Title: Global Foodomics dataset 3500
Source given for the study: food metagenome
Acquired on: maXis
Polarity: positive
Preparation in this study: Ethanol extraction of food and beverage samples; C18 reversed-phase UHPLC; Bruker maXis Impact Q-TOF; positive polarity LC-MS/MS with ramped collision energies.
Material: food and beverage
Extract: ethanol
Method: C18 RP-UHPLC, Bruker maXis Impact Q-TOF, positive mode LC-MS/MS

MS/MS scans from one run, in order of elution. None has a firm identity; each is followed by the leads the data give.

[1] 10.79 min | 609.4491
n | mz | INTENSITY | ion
1 | 85.102 | 12.0 | C6H13+
2 | 99.081 | 18.1 | C6H11O+
3 | 107.085 | 11.4 | 
4 | 109.100 | 18.8 | 
5 | 121.100 | 12.5 | 
6 | 135.118 | 33.7 | C10H15+
7 | 145.102 | 11.4 | C11H13+
8 | 147.121 | 10.7 | 
9 | 149.130 | 16.5 | 
10 | 151.111 | 10.1 | 
11 | 161.132 | 18.1 | C12H17+
12 | 163.112 | 11.1 | C11H15O+
13 | 179.143 | 57.4 | C12H19O+
14 | 180.146 | 12.4 | 
15 | 239.237 | 10.3 | C16H31O+
16 | 260.214 | 9.8 | 
17 | 277.217 | 94.2 | C18H29O2+
18 | 278.220 | 31.3 | 
19 | 311.258 | 18.4 | C19H35O3+
20 | 313.276 | 99.8 | C19H37O3+
21 | 334.314 | 23.9 | 
22 | 339.294 | 27.3 | 
23 | 351.252 | 39.1 | 
24 | 351.342 | 47.4 | 
25 | 352.263 | 10.5 | C21H36O4+•
26 | 575.501 | 12.5 | 
27 | 576.506 | 10.0 | 
28 | 589.482 | 66.8 | 
29 | 590.485 | 29.7 | 
30 | 591.482 | 14.2 | 
31 | 609.453 | 100.0 | C39H61O5+ (precursor)
ID: The ion is C39H61O5+. This scan alone may not settle the call.

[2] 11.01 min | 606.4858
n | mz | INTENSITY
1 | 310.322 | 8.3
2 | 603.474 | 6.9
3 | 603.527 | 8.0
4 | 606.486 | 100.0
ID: Tentative composition C38H65NNaO3+. This ion alone may not settle the call.

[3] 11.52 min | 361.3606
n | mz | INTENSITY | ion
1 | 123.092 | 24.9 | C7H11N2+
2 | 135.093 | 2.1 | C8H11N2+
3 | 346.336 | 2.4 | 
4 | 361.359 | 100.0 | C24H45N2+ (precursor)
ID: Ion C24H45N2+, likely [M]+ of C24H45N2; structure open. This scan alone may not settle the call.
Structure candidates for C24H45N2 [M]+, most likely first: CCCCCCCCCCCCCCCCC[n+]1ccc(N(C)C)cc1 (in silico), p=0.15; something else, p=0.85
